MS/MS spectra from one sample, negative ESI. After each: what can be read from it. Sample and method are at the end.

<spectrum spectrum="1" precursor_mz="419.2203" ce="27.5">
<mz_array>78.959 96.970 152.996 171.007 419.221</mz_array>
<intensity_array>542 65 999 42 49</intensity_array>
<annotation>"O3P-" "H2O4P-" "C3H6O5P-" "C3H8O6P-" "C20H36O7P- (precursor)"</annotation>
</spectrum>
Tentatively the lipid LPA 17:2 (C20H37O7P, [M-H]-). Estimated probability 0.51.

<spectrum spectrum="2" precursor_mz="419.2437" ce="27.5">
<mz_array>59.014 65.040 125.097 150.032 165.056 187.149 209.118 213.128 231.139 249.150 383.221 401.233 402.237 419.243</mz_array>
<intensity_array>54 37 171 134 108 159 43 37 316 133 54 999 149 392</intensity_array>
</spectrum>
Likely formula C24H36O6 ([M-H]-, ion C24H35O6-).

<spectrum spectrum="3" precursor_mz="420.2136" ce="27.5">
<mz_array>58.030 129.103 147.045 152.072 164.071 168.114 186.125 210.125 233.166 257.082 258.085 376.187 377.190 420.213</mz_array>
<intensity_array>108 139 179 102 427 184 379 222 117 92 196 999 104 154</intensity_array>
<annotation>"C2H4NO-" "C6H13N2O-" "C9H7O2-" "C8H10NO2-" "C9H10NO2-" "C8H14N3O-" "C8H16N3O2-" "C10H16N3O2-" "C14H21N2O-" "" "" "" "" "C21H30N3O6- (precursor)"</annotation>
</spectrum>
Likely formula C21H31N3O6 ([M-H]-, ion C21H30N3O6-). Estimated probability 0.99.
Structure candidates for C21H31N3O6 [M-H]-, most likely first: 0.11 CC(=O)NC(C(=O)NC(CC(C)C)C(=O)NC(Cc1ccccc1)C(=O)O)C(C)O (in silico) | 0.05 CCC(C)C(NC(=O)C(NC(C)=O)C(C)O)C(=O)NC(Cc1ccccc1)C(=O)O (in silico) | 0.84 not listed

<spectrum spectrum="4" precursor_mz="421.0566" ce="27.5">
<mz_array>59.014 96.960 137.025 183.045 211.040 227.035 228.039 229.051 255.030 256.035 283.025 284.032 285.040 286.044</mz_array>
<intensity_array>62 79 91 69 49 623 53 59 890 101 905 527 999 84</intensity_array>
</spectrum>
Likely formula C22H14O9 ([M-H]-, ion C22H13O9-).

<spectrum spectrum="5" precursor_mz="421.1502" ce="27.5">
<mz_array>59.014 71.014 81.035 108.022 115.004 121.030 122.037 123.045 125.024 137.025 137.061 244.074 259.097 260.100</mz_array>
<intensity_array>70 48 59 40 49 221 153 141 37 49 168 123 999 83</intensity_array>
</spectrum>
The ion is C21H25O9-.

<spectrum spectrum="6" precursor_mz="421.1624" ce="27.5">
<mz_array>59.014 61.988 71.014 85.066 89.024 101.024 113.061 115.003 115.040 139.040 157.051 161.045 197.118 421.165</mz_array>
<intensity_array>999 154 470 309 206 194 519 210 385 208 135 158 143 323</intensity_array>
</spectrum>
Low-mass fragments fit 115.040 C5H7O3-, 113.061 C6H9O2-, 101.024 C4H5O3-, 89.024 C3H5O3-, 85.066 C5H9O-, 71.014 C3H3O2-, 59.014 C2H3O2-. Often a marker: 89.024 (lactate); isomers are possible.

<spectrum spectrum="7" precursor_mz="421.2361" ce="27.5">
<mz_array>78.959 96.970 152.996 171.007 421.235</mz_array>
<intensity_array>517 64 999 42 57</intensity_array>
<annotation>"O3P-" "H2O4P-" "C3H6O5P-" "C3H8O6P-" "C20H38O7P- (precursor)"</annotation>
</spectrum>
Likely formula C20H39O7P ([M-H]-, ion C20H38O7P-). Likely class: Glycerophospholipids. Estimated probability 0.99.

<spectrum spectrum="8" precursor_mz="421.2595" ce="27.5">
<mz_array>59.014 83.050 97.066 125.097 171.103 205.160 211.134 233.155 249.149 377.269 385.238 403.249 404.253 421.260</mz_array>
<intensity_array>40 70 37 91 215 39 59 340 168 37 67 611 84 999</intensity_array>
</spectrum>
The ion is C24H37O6-.

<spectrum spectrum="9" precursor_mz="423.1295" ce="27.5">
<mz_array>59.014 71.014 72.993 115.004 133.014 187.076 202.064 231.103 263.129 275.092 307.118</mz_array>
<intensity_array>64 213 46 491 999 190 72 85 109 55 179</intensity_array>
<annotation>"C2H3O2-" "C3H3O2-" "C2HO3-" "C4H3O4-" "C4H5O5-" "C12H11O2-" "" "C14H15O3-" "" "C15H15O5-" ""</annotation>
</spectrum>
Ion formula probably C20H23O10-. Estimated probability 0.71.

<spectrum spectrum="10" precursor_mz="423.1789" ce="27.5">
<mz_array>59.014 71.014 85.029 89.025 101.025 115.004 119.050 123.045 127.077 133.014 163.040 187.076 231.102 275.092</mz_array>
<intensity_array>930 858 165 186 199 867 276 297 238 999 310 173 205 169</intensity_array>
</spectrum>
Low-mass fragments fit 127.077 C7H11O2-, 123.045 C7H7O2-, 119.050 C8H7O-, 115.004 C4H3O4-, 101.025 C4H5O3-, 89.025 C3H5O3-, 85.029 C4H5O2-, 71.014 C3H3O2-, 59.014 C2H3O2-. Often a marker: 89.025 (lactate); isomers are possible.

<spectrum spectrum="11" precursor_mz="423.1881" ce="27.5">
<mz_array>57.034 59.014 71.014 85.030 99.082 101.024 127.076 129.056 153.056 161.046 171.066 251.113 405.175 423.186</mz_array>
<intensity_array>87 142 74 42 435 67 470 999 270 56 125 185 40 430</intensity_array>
<annotation>"C3H5O-" "C2H3O2-" "C3H3O2-" "C4H5O2-" "C6H11O-" "C4H5O3-" "C7H11O2-" "C6H9O3-" "C8H9O3-" "C6H9O5-" "C8H11O4-" "" "" "C18H31O11- (precursor)"</annotation>
</spectrum>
Ion formula probably C18H31O11-. Estimated probability 0.59.

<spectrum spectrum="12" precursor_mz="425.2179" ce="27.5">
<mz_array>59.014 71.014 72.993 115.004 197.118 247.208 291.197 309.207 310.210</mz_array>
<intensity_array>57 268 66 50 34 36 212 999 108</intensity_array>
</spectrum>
Likely formula C22H34O8 ([M-H]-, ion C22H33O8-).

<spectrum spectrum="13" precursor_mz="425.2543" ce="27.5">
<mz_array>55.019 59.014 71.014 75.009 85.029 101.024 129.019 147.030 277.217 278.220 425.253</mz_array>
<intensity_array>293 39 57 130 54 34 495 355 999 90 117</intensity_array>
<annotation>"C3H3O-" "" "C3H3O2-" "C2H3O3-" "C4H5O2-" "" "C5H5O4-" "C5H7O5-" "" "" "C23H37O7- (precursor)"</annotation>
</spectrum>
The ion is C23H37O7-. Likely class: Fatty Acyls. Estimated probability 0.99.

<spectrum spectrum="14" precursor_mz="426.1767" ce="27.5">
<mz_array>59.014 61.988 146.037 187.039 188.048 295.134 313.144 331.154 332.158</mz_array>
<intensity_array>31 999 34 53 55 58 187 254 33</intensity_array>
<annotation>"" "" "" "" "" "C19H19O3-" "" "" ""</annotation>
</spectrum>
Ion formula probably C20H28NO9-. Estimated probability 0.60.

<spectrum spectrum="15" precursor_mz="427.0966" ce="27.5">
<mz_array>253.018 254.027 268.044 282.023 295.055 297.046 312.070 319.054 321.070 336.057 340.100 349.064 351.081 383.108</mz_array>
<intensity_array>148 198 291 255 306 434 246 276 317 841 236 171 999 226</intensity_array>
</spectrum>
Precursor loses CO2 to 383.108, C5H8O4 to 295.055.

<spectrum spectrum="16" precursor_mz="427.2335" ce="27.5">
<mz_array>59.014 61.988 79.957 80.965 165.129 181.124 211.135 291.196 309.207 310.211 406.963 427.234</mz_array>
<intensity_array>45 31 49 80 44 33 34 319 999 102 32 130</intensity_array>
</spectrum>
Likely formula C22H36O8 ([M-H]-, ion C22H35O8-).

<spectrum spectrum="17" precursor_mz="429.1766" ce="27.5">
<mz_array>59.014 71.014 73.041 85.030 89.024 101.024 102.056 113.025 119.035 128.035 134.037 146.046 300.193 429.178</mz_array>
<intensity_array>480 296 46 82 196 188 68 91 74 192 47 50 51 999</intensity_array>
<annotation>"C2H3O2-" "C3H3O2-" "" "C4H5O2-" "C3H5O3-" "C4H5O3-" "" "C5H5O3-" "C4H7O4-" "" "" "" "" "C20H29O10- (precursor)"</annotation>
</spectrum>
Likely formula C20H30O10 ([M-H]-, ion C20H29O10-). Estimated probability 0.86.

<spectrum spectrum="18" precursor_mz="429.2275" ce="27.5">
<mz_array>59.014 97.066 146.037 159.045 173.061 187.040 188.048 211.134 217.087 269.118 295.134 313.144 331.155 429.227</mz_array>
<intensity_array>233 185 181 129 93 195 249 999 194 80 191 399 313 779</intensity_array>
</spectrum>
Low-mass fragments fit 97.066 C6H9O-, 59.014 C2H3O2-.

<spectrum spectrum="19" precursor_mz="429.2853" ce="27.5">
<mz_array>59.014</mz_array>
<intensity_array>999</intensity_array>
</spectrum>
Candidate ion formulas, none certain: C23H41O7- (score 0.75, explains 74%). Low-mass fragments fit 59.014 C2H3O2-.

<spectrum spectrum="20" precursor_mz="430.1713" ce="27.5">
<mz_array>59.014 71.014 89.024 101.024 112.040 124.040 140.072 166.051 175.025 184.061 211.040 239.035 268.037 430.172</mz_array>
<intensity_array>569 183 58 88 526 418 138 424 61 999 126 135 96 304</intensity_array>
<annotation>"C2H3O2-" "C3H3O2-" "C3H5O3-" "C4H5O3-" "C5H6NO2-" "C6H6NO2-" "C7H10NO2-" "C8H8NO3-" "C6H7O6-" "C8H10NO4-" "" "" "" "C19H28NO10- (precursor)"</annotation>
</spectrum>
Ion formula probably C19H28NO10-. Estimated probability 0.83.
Structure candidates, most likely first: 0.14 OCC1OC(OC2C(CO)OC(O)C(NCc3ccccc3)C2O)C(O)C(O)C1O as [M-H]- | 0.04 CCOc1ccc(COC2OC(CO)C(O)C(O)C2NC(C)=O)cc1OC as [M+HCOO]- | 0.04 Cc1ccc(NC2OC(CO)C(OC3OC(CO)C(O)C(O)C3O)C(O)C2O)cc1 as [M-H]- | 0.78 not listed

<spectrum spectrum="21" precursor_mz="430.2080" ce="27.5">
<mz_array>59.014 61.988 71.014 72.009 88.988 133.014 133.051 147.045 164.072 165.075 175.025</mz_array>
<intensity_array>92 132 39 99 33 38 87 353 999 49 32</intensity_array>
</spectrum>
Low-mass fragments fit 133.051 C5H9O4-, 72.009 C2H2NO2-, 59.014 C2H3O2-.

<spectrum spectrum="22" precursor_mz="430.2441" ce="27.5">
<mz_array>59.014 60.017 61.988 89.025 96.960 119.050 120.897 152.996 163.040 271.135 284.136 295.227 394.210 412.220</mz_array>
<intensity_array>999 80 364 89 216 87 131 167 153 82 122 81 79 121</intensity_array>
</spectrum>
Low-mass fragments fit 119.050 C8H7O-, 89.025 C3H5O3-, 59.014 C2H3O2-.

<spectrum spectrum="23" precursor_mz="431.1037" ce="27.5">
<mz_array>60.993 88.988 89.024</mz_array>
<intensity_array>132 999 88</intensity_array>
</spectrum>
Candidate ion formulas, none certain: C14H23O15- (score 0.49, explains 91%); C18H25O8P2- (score 0.47, explains 91%). Low-mass fragments fit 89.024 C3H5O3-.

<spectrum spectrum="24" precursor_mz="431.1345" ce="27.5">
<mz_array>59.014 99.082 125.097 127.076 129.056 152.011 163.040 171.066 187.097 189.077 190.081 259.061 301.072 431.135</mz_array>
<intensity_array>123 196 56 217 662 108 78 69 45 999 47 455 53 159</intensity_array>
<annotation>"C2H3O2-" "C6H11O-" "C8H13O-" "C7H11O2-" "C6H9O3-" "C7H4O4-•" "C9H7O3-" "C8H11O4-" "C9H15O4-" "C8H13O5-" "" "" "" "C22H23O9- (precursor)"</annotation>
</spectrum>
Ion formula probably C22H23O9-. Estimated probability 0.64.

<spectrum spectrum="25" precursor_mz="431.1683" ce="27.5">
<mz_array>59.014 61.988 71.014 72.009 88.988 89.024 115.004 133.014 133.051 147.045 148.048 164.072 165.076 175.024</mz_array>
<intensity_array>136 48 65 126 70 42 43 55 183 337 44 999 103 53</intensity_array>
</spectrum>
Low-mass fragments fit 72.009 C2H2NO2-, 71.014 C3H3O2-, 59.014 C2H3O2-.

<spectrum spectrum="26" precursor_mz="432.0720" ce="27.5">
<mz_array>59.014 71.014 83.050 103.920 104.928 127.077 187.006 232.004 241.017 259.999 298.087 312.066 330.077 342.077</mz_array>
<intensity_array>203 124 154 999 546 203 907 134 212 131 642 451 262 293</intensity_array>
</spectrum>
Low-mass fragments fit 127.077 C7H11O2-, 83.050 C5H7O-, 71.014 C3H3O2-, 59.014 C2H3O2-.

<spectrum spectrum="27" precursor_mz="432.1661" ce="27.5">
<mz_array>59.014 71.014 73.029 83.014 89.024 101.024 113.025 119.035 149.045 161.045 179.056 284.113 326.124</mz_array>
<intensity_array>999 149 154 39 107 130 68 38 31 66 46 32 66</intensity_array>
<annotation>"C2H3O2-" "C3H3O2-" "C3H5O2-" "" "C3H5O3-" "C4H5O3-" "C5H5O3-" "" "" "" "C6H11O6-" "" ""</annotation>
</spectrum>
Likely formula C22H27NO8 ([M-H]-, ion C22H26NO8-). Estimated probability 0.90.

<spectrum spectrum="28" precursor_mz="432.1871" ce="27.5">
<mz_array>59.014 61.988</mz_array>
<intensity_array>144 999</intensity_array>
<annotation>"C2H3O2-" ""</annotation>
</spectrum>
Ion formula probably C19H30NO10-. Estimated probability 0.78.

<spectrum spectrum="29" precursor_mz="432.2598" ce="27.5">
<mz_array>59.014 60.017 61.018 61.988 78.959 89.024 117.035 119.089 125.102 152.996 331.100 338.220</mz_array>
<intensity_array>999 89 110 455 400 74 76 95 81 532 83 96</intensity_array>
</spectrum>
Low-mass fragments fit 89.024 C3H5O3-, 59.014 C2H3O2-.

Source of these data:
Study organism: Bletilla striata
MS platform: Q Exactive
Title: Reference metabolome of Bletilla striata, several tissues, redundant spectra removed
